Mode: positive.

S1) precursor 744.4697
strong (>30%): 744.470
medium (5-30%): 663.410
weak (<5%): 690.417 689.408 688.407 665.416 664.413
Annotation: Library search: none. Formula candidates: C42H66NO10+ (score 0.13, explains 100%). Losses from the precursor: C4H8 to 688.407. Retention time: 401 s.

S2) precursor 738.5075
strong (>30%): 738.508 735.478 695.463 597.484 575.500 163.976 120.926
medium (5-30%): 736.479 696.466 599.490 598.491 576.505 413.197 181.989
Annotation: Ion formula probably C41H73NO8P+. Retention time: 423 s.

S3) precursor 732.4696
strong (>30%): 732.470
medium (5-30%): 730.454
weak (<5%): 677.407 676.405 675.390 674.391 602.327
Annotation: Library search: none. Formula candidates: C39H67NNaO10+ (score 0.16, explains 100%). Losses from the precursor: C4H8 to 676.405. Retention time: 395 s.

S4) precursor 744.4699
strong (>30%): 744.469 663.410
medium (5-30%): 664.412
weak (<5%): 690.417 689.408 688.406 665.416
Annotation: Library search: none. Formula candidates: C42H66NO10+ (score 0.10, explains 96%). Retention time: 403 s.

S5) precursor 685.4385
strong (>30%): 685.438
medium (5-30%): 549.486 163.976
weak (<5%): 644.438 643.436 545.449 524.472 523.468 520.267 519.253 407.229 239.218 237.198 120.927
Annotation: Ion formula probably C42H63NaO4P+. Another ion of the same compound would help confirm this. Retention time: 426 s.

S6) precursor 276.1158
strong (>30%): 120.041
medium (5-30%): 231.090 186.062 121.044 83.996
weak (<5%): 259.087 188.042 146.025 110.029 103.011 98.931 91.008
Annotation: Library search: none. No formula scored well. Retention time: 96 s.

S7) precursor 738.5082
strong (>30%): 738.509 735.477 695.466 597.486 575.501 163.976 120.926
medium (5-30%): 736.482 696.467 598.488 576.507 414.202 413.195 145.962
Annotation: Ion formula probably C41H73NO8P+. Retention time: 425 s.

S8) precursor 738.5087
strong (>30%): 738.510 [C41H73NO8P+ precursor] 735.480 695.464 [C39H68O8P+] 597.488 [C39H65O4+] 575.501 [C37H67O4+] 163.976 120.926
medium (5-30%): 736.482 696.467 599.493 598.488 577.506 576.506 413.197
Annotation: Ion formula probably C41H73NO8P+. (p = 0.57). Retention time: 427 s.

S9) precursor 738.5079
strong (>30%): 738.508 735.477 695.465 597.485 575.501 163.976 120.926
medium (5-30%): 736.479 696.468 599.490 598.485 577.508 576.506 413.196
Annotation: Ion formula probably C41H73NO8P+. Retention time: 420 s.

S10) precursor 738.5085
strong (>30%): 738.508 [C41H73NO8P+ precursor] 735.477 695.464 [C39H68O8P+] 597.484 575.502 [C37H67O4+] 163.976 [C3H3NO5P+] 120.926
medium (5-30%): 736.478 734.475 696.463 [C38H67NO8P+] 599.501 [C39H67O4+] 598.489 576.506 413.197
Annotation: Tentatively the lipid PE 36:5 (C41H72NO8P, [M+H]+). (p = 0.57). Retention time: 459 s.

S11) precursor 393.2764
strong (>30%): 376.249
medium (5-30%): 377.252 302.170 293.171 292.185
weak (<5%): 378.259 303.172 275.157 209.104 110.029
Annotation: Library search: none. Formula candidates: C22H37N2O4+ (score 0.77, explains 53%). Losses from the precursor: NH3 to 376.249. Retention time: 270 s.

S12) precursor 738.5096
strong (>30%): 738.509 [C41H73NO8P+ precursor] 735.478 695.466 [C39H68O8P+] 598.489 597.482 576.507 575.500 163.976 [C3H3NO5P+]
medium (5-30%): 736.480 734.476 696.470 413.199 167.948 120.926
Annotation: Ion formula probably C41H73NO8P+. (p = 0.57). Retention time: 463 s.

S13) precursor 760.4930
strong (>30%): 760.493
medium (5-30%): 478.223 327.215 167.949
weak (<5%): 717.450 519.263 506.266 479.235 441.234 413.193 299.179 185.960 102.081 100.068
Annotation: Ion formula probably C41H72NNaO8P+. A better scan would help confirm this. Retention time: 447 s.

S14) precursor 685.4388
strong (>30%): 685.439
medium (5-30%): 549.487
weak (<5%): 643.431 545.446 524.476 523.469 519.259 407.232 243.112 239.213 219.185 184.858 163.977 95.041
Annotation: Ion formula probably C42H63NaO4P+. Another ion of the same compound would help confirm this. Retention time: 431 s.

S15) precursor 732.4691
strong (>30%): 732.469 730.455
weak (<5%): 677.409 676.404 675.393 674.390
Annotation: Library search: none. Formula candidates: C41H66NO10+ (score 0.23, explains 95%); C39H67NNaO10+ (score 0.20, explains 100%). Losses from the precursor: C4H8 to 676.404. Retention time: 397 s.

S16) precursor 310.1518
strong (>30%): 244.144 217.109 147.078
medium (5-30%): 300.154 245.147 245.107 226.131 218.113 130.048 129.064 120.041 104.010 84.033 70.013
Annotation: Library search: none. No formula scored well. Retention time: 158 s.

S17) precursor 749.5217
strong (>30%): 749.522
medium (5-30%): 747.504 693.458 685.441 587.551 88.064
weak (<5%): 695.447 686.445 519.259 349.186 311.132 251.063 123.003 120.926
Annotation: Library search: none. No formula scored well. Losses from the precursor: C4H8 to 693.458. Retention time: 458 s.

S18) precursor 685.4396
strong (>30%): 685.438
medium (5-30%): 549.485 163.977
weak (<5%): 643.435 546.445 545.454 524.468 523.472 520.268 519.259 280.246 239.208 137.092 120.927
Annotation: Ion formula probably C42H63NaO4P+. Another ion of the same compound would help confirm this. Retention time: 428 s.

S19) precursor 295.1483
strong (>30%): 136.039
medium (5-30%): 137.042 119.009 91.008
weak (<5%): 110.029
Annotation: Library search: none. Formula candidates: C15H23N2O2S+ (score 0.24, explains 59%). Retention time: 111 s.

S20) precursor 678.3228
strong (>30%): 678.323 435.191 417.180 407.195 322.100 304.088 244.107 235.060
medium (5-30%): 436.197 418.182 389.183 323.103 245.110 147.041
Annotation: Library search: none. Formula candidates: C37H48N3O7S+ (score 0.20, explains 100%); C40H44N3O7+ (score 0.08, explains 97%). Retention time: 113 s.

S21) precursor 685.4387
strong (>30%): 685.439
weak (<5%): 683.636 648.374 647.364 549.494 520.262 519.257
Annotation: Ion formula probably C42H63NaO4P+. Another ion of the same compound would help confirm this. Retention time: 462 s.

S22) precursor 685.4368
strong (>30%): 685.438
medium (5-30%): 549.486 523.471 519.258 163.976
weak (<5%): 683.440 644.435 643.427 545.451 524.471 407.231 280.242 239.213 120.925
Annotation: Ion formula probably C42H63NaO4P+. Another ion of the same compound would help confirm this. Retention time: 424 s.

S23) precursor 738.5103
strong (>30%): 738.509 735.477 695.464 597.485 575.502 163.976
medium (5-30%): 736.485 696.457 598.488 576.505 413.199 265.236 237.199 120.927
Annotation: Ion formula probably C41H73NO8P+. Retention time: 461 s.

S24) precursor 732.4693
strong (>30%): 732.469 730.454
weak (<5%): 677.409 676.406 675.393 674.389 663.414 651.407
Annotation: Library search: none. Formula candidates: C41H66NO10+ (score 0.15, explains 100%). Losses from the precursor: C4H8 to 676.406. Retention time: 399 s.

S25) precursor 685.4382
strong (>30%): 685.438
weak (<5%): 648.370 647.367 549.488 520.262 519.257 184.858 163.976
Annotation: Ion formula probably C42H63NaO4P+. Another ion of the same compound would help confirm this. Retention time: 466 s.

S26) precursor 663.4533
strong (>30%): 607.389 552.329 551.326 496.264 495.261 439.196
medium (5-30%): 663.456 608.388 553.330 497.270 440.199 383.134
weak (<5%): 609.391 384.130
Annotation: Ion formula probably C42H64O4P+. Another ion of the same compound would help confirm this. Some main peaks are unassigned, so the spectrum may be mixed. Retention time: 504 s.

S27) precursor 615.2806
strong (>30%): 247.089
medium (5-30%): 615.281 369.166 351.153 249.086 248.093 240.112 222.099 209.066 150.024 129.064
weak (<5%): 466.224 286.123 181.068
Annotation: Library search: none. No formula scored well. Retention time: 113 s.

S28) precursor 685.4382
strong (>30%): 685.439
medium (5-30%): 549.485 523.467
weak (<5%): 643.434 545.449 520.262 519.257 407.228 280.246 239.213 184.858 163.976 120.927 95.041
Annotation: Ion formula probably C42H63NaO4P+. Another ion of the same compound would help confirm this. Retention time: 429 s.

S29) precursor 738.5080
strong (>30%): 738.508 [C41H73NO8P+ precursor] 735.477 695.465 [C39H68O8P+] 597.482 575.501 [C37H67O4+] 163.976 [C3H3NO5P+] 120.926
medium (5-30%): 736.484 696.467 599.494 598.486 [C38H64NO4+] 576.507 265.234 167.948
Annotation: Tentatively the lipid PE 36:5 (C41H72NO8P, [M+H]+). (p = 0.57). Retention time: 465 s.

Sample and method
MS platform: impact HD
Study design: Four DSMZ bacterial strains were cultured in four DSMZ media at two temperatures and extracted with methanol or water by C18 SPE. The exometabolome was profiled by LC-MS/MS to validate the predicted ngercheumicin nonribosomal peptide cluster of Photobacterium galatheae.
Preparation in this study: Culture extracts by C18 SPE, resuspended in 80% methanol with amitriptyline standard; UltiMate 3000 UPLC, Kinetex C18 column (50x2.1 mm), Maxis Q-TOF, ESI positive, 5-100% acetonitrile gradient.
Run details: medium: DSMZ medium 535; run type: medium control; setting: growth temperature 28 C; extract: methanol
Title: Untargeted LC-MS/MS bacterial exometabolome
Keywords: Natural products
